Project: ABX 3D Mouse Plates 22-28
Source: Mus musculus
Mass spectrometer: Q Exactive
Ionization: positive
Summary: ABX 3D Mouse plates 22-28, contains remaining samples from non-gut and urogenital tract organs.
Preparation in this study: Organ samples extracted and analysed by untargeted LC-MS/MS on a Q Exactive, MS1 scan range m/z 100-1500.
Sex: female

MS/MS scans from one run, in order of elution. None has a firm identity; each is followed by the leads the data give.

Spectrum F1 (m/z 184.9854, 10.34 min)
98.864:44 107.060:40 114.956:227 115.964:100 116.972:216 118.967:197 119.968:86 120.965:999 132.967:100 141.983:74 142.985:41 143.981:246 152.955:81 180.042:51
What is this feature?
Likely inorganic or metal-containing ion.

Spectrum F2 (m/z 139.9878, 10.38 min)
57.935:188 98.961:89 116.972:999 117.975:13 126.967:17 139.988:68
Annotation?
Likely inorganic or metal-containing ion.

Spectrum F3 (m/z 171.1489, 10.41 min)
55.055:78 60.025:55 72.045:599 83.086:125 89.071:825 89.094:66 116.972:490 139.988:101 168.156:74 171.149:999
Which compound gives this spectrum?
Tentatively 3-Cyclohexyl-1,1-dimethylurea, CN(C)C(=O)NC1CCCCC1 (C9H18N2O, [M+H]+).
Peak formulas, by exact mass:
  55.055 C4H7+
  72.045 C3H6NO+
  83.086 C6H11+
  89.071 C3H9N2O+
  171.149 C9H19N2O+ precursor
Possible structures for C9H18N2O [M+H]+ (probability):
  3-Cyclohexyl-1,1-dimethylurea, CN(C)C(=O)NC1CCCCC1: 0.57
  other: 0.43

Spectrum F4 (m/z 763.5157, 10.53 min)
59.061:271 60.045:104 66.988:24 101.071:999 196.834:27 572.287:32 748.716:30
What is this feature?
Small ions: 101.071 C4H9N2O+, 60.045 C2H6NO+, 59.061 C2H7N2+. No confident formula. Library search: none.

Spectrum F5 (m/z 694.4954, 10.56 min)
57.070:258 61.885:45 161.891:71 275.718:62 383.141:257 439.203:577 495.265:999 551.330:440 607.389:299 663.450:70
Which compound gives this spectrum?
Small ions: 57.070 C4H9+. Ranked ion formulas (unconfirmed): C43H69NO4P+, score 0.20. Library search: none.

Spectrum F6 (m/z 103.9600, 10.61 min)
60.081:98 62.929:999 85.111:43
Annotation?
Likely inorganic or metal-containing ion. A better scan would help confirm this.

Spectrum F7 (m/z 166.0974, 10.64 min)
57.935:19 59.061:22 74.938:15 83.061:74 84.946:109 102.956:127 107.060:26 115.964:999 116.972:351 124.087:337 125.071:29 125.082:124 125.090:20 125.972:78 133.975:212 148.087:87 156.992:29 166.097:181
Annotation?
Composition C8H12N3O+; not identified further. A better scan would help confirm this. Much of the strong signal is not assigned to this ion.

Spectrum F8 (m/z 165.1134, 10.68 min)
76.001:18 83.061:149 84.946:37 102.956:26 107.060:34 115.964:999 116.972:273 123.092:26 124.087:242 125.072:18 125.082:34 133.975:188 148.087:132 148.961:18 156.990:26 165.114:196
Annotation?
Best ion formula, uncertain: C8H13N4+. A better scan would help confirm this. Much of the strong signal is not assigned to this ion.

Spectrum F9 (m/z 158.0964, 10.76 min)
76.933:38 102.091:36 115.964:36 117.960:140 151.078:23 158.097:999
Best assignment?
Likely inorganic or metal-containing ion. A better scan would help confirm this.

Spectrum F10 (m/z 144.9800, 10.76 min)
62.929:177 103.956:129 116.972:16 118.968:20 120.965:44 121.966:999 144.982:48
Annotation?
Likely inorganic or metal-containing ion. A better scan would help confirm this.

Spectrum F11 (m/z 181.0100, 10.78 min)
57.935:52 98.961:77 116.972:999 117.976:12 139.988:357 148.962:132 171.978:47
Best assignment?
Likely inorganic or metal-containing ion.

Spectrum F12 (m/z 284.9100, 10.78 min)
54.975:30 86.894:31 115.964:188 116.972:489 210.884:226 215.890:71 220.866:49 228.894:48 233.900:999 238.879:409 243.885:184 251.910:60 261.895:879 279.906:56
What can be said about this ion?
Likely inorganic or metal-containing ion.

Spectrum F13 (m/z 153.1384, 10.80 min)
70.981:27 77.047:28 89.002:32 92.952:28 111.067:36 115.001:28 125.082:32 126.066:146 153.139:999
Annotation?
Best ion formula, uncertain: C9H17N2+. A better scan would help confirm this.

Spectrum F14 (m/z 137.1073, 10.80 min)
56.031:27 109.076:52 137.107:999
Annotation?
Ion C8H13N2+, likely [M+H]+ of C8H12N2; structure open. A better scan would help confirm this.
Peak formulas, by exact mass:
  109.076 C6H9N2+
  137.107 C8H13N2+ precursor
Possible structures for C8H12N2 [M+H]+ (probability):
  2-cyclobutyl-1-methylimidazole, Cn1ccnc1C1CCC1: 0.20
  2-Methyl-5-propylpyrazine, CCCc1cnc(C)cn1: 0.09
  5-cyclobutyl-1-methylpyrazole, Cn1nccc1C1CCC1: 0.03
  other: 0.68

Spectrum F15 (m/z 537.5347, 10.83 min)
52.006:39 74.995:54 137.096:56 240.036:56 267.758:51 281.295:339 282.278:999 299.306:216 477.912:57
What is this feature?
Likely N-[2-(hexadecanoylamino)ethyl]hexadecanamide, CCCCCCCCCCCCCCCC(=O)NCCNC(=O)CCCCCCCCCCCCCCC or a close isomer (C34H68N2O2, [M+H]+). Likely class: Fatty Acyls.
Peak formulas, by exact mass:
  137.096 C9H13O+
  281.295 C18H37N2+
  282.278 C18H36NO+
  299.306 C18H39N2O+
Possible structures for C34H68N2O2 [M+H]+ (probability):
  N-[2-(hexadecanoylamino)ethyl]hexadecanamide, CCCCCCCCCCCCCCCC(=O)NCCNC(=O)CCCCCCCCCCCCCCC: 0.72
  2-hexyl-N-[2-(2-hexyldecanoylamino)ethyl]decanamide, CCCCCCCCC(CCCCCC)C(=O)NCCNC(=O)C(CCCCCC)CCCCCCCC: 0.04
  other: 0.24

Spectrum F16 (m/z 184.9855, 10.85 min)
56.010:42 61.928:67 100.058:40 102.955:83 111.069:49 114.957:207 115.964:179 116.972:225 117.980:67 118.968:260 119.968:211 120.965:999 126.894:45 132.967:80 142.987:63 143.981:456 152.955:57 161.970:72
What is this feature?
Likely inorganic or metal-containing ion.

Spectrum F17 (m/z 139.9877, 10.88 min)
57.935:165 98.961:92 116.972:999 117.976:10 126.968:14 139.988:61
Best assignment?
Likely inorganic or metal-containing ion.

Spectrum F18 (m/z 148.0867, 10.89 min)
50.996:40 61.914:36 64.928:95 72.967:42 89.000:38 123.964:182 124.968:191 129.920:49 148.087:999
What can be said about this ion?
Best ion formula, uncertain: C8H10N3+. A better scan would help confirm this.

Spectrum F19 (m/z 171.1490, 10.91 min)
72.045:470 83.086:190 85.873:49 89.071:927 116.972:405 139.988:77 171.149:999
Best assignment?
Tentatively 3-Cyclohexyl-1,1-dimethylurea, CN(C)C(=O)NC1CCCCC1 (C9H18N2O, [M+H]+).
Peak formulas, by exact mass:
  72.045 C3H6NO+
  83.086 C6H11+
  89.071 C3H9N2O+
  171.149 C9H19N2O+ precursor
Possible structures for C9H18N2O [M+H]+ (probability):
  3-Cyclohexyl-1,1-dimethylurea, CN(C)C(=O)NC1CCCCC1: 0.57
  other: 0.43
